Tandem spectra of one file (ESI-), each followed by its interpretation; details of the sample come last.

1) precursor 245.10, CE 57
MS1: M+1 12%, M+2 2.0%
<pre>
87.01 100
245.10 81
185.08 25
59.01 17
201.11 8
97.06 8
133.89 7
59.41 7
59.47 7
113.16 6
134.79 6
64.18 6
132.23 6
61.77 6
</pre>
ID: Ion formula C11H17O6-; adduct and structure open. A better scan would help confirm this. Retention 0.6 min.

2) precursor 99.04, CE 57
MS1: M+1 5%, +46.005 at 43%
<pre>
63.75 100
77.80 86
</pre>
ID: Best ion formula, uncertain: C5H7O2-. This ion alone may not settle the call. Retention 0.6 min.

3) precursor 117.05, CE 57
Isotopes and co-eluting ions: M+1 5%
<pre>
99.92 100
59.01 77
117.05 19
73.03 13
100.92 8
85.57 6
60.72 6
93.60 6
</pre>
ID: Ion formula C5H9O3-; adduct and structure open. A better scan would help confirm this. Retention 0.5 min.

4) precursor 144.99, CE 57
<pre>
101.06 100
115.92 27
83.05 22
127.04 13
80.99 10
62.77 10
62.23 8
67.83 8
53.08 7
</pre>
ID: Best ion formula, uncertain: C3HF4O2-. A better scan would help confirm this. The spectrum may be mixed. Retention 0.7 min.

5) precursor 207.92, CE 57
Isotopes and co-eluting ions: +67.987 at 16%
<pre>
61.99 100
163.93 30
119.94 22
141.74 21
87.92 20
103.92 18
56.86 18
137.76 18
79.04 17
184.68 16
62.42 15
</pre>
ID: Reads as inorganic or metal-containing ion. A better scan would help confirm this. Retention 0.7 min.

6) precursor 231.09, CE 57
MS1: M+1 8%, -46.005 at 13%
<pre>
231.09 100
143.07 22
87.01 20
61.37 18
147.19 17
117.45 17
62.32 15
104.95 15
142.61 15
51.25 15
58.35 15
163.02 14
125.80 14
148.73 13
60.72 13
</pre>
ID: Best ion formula, uncertain: C10H15O6-. A better scan would help confirm this. Retention 0.8 min.

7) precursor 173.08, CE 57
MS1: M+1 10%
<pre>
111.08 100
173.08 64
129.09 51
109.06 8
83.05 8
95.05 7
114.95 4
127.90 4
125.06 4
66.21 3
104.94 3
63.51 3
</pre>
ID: Ion formula C8H13O4-; adduct and structure open. A better scan would help confirm this. Retention 0.6 min.

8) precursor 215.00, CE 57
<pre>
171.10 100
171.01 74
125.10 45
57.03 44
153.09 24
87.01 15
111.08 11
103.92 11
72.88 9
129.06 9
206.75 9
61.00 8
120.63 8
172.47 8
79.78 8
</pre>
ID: Ion formula C8H7O5S-; adduct and structure open. A better scan would help confirm this. The spectrum may be mixed. Retention 0.5 min.

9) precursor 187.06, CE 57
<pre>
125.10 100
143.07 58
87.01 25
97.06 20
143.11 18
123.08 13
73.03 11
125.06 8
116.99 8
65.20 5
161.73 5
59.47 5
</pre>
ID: Ion formula C8H11O5-; adduct and structure open. This ion alone may not settle the call. The spectrum may be mixed. Retention 0.5 min.

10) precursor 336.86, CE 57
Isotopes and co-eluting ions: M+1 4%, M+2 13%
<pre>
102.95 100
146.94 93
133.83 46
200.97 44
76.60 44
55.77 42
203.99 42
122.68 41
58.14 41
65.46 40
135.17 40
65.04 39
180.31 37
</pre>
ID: Reads as inorganic or metal-containing ion. A better scan would help confirm this. Retention 0.6 min.

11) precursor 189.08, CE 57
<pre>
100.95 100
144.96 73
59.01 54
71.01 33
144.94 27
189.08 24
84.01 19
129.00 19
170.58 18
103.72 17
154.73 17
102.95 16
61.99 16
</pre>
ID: Best ion formula, uncertain: C8H13O5-. This ion alone may not settle the call. The spectrum may be mixed. Retention 0.7 min.

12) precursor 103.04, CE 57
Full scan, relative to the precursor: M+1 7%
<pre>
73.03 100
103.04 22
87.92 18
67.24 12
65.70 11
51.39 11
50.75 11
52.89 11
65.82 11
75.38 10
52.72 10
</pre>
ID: Ion formula C4H7O3-; adduct and structure open. A better scan would help confirm this. Retention 0.6 min.

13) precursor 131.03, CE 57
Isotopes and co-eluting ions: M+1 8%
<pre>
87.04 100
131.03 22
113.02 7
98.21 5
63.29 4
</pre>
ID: Ion formula C5H7O4-; adduct and structure open. A better scan would help confirm this. Retention 0.7 min.

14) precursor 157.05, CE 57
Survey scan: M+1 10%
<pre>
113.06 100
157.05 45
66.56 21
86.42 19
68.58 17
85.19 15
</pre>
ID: Ion formula C7H9O4-; adduct and structure open. A better scan would help confirm this. Retention 0.8 min.

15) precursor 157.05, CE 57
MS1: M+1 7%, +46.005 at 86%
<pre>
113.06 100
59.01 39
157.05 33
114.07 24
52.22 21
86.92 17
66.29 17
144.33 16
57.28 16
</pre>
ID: Ion formula C7H9O4-; adduct and structure open. A better scan would help confirm this. Retention 0.6 min.

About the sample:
Mass spectrometer: Thermo Q Exactive HF hybrid Orbitrap
Run type: blank
Data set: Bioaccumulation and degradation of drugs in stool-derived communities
